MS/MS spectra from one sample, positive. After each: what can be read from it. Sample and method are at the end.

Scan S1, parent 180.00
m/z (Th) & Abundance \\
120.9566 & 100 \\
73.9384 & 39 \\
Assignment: Reads as inorganic or metal-containing ion. This scan alone may not settle the call. Observed at 237 s.

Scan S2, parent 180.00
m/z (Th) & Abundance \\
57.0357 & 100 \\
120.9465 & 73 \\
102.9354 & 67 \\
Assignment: Reads as inorganic or metal-containing ion. This scan alone may not settle the call. Observed at 240 s.

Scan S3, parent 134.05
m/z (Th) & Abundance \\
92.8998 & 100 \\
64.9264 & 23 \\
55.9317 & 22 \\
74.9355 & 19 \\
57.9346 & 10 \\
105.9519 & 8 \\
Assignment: Reads as inorganic or metal-containing ion. Observed at 243 s.

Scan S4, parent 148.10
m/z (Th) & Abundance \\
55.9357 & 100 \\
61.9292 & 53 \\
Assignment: Reads as inorganic or metal-containing ion. This scan alone may not settle the call. Observed at 250 s.

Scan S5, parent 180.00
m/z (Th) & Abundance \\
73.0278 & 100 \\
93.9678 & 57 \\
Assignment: Reads as inorganic or metal-containing ion. This scan alone may not settle the call. Observed at 254 s.

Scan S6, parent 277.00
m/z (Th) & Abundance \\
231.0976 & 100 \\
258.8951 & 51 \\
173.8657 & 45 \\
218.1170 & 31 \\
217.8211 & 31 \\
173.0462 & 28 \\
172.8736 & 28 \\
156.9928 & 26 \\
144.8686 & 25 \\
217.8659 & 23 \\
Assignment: Reads as inorganic or metal-containing ion. This scan alone may not settle the call. Observed at 256 s.

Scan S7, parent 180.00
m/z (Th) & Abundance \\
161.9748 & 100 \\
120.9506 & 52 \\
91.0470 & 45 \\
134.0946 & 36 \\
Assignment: Reads as inorganic or metal-containing ion. This scan alone may not settle the call. Observed at 259 s.

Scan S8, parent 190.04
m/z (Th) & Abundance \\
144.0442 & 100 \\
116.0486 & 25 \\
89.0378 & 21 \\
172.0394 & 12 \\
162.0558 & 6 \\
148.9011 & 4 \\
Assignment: Reads as inorganic or metal-containing ion. This scan alone may not settle the call. Observed at 260 s.

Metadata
Organism: Mus musculus
MS platform: ABI Sciex 5600 TripleTOF
Sample metadata: treatment: untreated control; genotype: wild type; material: serum; chromatography: Reversed phase; ACQUITY UPLC BEH C18 (100 x 2.1mm,1.7um)
Data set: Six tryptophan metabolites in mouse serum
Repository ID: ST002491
